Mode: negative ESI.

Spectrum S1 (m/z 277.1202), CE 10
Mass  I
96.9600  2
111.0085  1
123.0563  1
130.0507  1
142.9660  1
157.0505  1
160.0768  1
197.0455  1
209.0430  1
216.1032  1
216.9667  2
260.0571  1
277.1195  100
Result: The ion is C14H17N2O4-.

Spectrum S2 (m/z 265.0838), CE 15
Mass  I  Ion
134.0471  2
148.9096  3
157.0505  2
173.0720  8  C10H9N2O-
174.0560  4  C10H8NO2-
177.0557  2
185.0472  3
190.0509  1
191.0826  37  C10H11N2O2-
193.0618  10  C9H9N2O3-
218.0460  55  C11H8NO4-
218.9154  1
220.9933  3
221.0932  2
235.0726  95  C11H11N2O4-
236.9885  3
265.0836  100  C12H13N2O5- precursor
Result: Ion formula probably C12H13N2O5-. Estimated probability 0.84.

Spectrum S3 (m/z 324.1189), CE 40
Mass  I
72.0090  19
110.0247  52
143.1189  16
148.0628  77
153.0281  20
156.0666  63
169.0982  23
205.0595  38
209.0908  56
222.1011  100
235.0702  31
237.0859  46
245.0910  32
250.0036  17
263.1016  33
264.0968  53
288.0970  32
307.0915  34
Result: Neutral losses: NH3 to 307.0915, 2 H2O to 288.0970, C2H4O2 to 264.0968. Low-mass fragments fit 110.0247 C5H4NO2-, 72.0090 C2H2NO2-.

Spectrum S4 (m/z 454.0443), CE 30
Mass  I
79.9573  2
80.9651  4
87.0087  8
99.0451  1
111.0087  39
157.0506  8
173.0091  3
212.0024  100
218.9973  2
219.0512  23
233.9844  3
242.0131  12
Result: Low-mass fragments fit 111.0087 C5H3O3-, 87.0087 C3H3O3-. Ranked ion formulas (unconfirmed): C18H16NO11S- 0.42.

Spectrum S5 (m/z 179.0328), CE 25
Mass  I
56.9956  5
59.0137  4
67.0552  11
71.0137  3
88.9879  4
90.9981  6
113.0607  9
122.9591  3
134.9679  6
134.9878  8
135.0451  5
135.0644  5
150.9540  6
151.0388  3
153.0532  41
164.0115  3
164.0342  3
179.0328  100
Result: Low-mass fragments fit 71.0137 C3H3O2-, 67.0552 C5H7-, 59.0137 C2H3O2-.

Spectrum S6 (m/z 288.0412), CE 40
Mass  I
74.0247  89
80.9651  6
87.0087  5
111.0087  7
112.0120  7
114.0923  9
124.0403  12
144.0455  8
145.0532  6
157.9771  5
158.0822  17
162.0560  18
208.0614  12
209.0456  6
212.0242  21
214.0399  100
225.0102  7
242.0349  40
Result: Neutral losses: CH2O2 to 242.0349, C2H2O3 to 214.0399. Low-mass fragments fit 111.0087 C5H3O3-, 87.0087 C3H3O3-, 74.0247 C2H4NO2-. Often a marker: 74.0247 (glycinate); isomers are possible.

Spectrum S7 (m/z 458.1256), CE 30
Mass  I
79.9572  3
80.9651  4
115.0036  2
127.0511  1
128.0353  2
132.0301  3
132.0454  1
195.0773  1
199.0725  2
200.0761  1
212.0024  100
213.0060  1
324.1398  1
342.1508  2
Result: Ranked ion formulas (unconfirmed): C18H24N3O9S- 0.36.

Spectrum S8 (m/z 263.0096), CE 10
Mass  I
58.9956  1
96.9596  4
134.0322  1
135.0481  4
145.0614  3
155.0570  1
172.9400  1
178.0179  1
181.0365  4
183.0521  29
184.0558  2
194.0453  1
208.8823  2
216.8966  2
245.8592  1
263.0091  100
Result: Neutral losses: SO3 to 183.0521. Ranked ion formulas (unconfirmed): C6H7N4O6S- 0.73; C5H13O8P2- 0.25. The first would be C6H8N4O6S as [M-H]-. Under C6H7N4O6S-: fragment formulas: 183.0521 C6H7N4O3-, 181.0365 C6H5N4O3-, 96.9596 HO4S-, 58.9956 C2H3S-.

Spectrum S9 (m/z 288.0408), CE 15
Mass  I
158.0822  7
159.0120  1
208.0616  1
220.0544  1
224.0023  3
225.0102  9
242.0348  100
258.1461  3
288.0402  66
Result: Neutral losses: CH2O2 to 242.0348. Ranked ion formulas (unconfirmed): C7H16NO7P2- 0.12.

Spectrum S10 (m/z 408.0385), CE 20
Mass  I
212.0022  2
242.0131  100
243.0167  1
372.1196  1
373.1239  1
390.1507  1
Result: Ranked ion formulas (unconfirmed): C19H20BrClNO2- 0.11.

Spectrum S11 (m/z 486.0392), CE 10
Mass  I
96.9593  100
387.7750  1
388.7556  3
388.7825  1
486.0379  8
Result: Likely inorganic or metal-containing ion. Estimated probability 0.80.

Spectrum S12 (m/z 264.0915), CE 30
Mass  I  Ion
58.9954  100  C2H3S-
84.0449  8  C4H6NO-
96.9595  9  HO4S-
116.0169  7  C4H6NOS-
127.0505  4
128.0344  2
135.0480  12  C5H11O2S-
145.0613  11
152.8945  17
152.9169  3
155.0568  20
156.0600  3
167.0346  6  C8H7O4-
183.0518  13
184.0559  4
185.0451  2
196.8843  2
210.8827  3
Result: C10H18NO5S-; most likely C10H19NO5S as [M-H]-. No structure assigned. A better scan would help confirm this. Estimated probability 0.89.

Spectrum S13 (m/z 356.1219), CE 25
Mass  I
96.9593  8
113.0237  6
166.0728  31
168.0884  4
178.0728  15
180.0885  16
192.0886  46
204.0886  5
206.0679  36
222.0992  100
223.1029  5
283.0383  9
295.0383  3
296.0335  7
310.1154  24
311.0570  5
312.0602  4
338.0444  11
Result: Ion formula probably C15H19N2O8-. The selected precursor is its M+1 isotope peak. Estimated probability 0.75.

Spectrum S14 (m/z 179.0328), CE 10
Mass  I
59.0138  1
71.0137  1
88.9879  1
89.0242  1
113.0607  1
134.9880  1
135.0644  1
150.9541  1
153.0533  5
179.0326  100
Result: Low-mass fragments fit 89.0242 C3H5O3-, 71.0137 C3H3O2-, 59.0138 C2H3O2-.

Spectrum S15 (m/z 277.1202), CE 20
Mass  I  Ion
85.0405  8  C3H5N2O-
91.0552  6  C7H7-
96.9599  15
107.0500  4  C7H7O-
111.0086  6  C5H3O3-
123.0563  24  C6H7N2O-
130.0509  27  C5H8NO3-
141.0668  4  C6H9N2O2-
157.0505  10  C7H9O4-
160.0767  24  C10H10NO-
188.0716  6  C11H10NO2-
197.0455  8
198.0924  4  C13H12NO-
205.0983  9  C11H13N2O2-
209.0430  4
215.1189  6  C13H15N2O-
216.1031  7  C13H14NO2-
277.1195  100  C14H17N2O4- precursor
Result: [M-H]- of C14H18N2O4; a weak lead is NC(Cc1ccccc1)C(=O)N1CC(O)CC1C(=O)O or something close to it. Likely class: Carboxylic acids and derivatives. Estimated probability 0.51.
Structure candidates for C14H18N2O4 [M-H]-, most likely first: NC(Cc1ccccc1)C(=O)N1CC(O)CC1C(=O)O (29%) | none of these (71%)

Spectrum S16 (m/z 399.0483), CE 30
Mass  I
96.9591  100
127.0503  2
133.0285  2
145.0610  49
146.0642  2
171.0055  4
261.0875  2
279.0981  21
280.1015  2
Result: Low-mass fragments fit 145.0610 C5H9N2O3-. Ranked ion formulas (unconfirmed): C19H15N2O4S2- 0.39.

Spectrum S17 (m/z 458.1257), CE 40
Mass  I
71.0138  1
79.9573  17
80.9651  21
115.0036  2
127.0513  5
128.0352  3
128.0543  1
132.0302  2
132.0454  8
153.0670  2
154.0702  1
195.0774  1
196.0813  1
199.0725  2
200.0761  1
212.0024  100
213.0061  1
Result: Ranked ion formulas (unconfirmed): C18H24N3O9S- 0.34.

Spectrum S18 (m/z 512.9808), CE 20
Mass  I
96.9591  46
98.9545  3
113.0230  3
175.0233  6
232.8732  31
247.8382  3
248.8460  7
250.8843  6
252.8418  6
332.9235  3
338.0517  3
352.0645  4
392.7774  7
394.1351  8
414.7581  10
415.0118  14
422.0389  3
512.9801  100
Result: Likely inorganic or metal-containing ion. Estimated probability 0.80.

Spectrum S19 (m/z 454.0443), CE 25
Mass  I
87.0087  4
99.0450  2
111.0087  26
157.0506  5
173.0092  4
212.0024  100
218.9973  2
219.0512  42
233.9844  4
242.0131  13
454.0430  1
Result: Low-mass fragments fit 111.0087 C5H3O3-. Ranked ion formulas (unconfirmed): C18H16NO11S- 0.46.

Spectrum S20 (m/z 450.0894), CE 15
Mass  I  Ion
272.0405  6
282.9578  2
303.0724  11
382.1007  100
404.0827  30  C14H15N5NaO8-
450.0880  16  C15H17N5NaO10- precursor
Result: Ion formula probably C15H17N5NaO10-. This ion alone may not settle the call. Estimated probability 0.89.

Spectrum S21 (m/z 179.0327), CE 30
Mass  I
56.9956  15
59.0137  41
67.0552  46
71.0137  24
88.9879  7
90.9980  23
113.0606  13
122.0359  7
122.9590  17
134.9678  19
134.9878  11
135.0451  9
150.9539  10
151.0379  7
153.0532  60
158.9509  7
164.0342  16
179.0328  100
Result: Neutral losses: CO to 151.0379. Low-mass fragments fit 71.0137 C3H3O2-, 67.0552 C5H7-, 59.0137 C2H3O2-.

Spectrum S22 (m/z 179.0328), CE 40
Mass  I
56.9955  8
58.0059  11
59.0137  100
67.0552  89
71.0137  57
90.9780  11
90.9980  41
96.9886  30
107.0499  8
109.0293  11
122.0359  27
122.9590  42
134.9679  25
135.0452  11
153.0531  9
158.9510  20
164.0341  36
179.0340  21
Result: Low-mass fragments fit 71.0137 C3H3O2-, 67.0552 C5H7-, 59.0137 C2H3O2-.

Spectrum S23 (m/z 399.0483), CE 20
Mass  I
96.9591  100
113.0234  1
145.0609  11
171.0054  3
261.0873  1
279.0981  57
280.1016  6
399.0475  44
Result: Ranked ion formulas (unconfirmed): C19H15N2O4S2- 0.55. The first would be C19H16N2O4S2 as [M-H]-. Under C19H15N2O4S2-: assigned ions: 279.0981 C17H15N2S-, 96.9591 HO4S-.

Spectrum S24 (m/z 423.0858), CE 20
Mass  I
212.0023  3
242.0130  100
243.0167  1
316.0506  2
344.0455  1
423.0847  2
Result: Ranked ion formulas (unconfirmed): C18H19N2O8S- 0.12.

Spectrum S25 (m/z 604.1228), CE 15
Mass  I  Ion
151.9844  8
239.0161  2
290.0605  3
329.1621  5
336.0664  3
361.1345  3
373.1519  18
395.1216  3
407.1396  72
439.1117  20
451.1294  18
455.0700  7
485.1178  11
489.0576  2
517.0898  3
526.1438  45  C21H28N5O7S2-
560.1322  3  C21H30N5O7S3-
604.1213  100  C22H30N5O9S3- precursor
Result: Ion formula probably C22H30N5O9S3-. Estimated probability 0.56.

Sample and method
Species named by the depositors: Homo sapiens
Title: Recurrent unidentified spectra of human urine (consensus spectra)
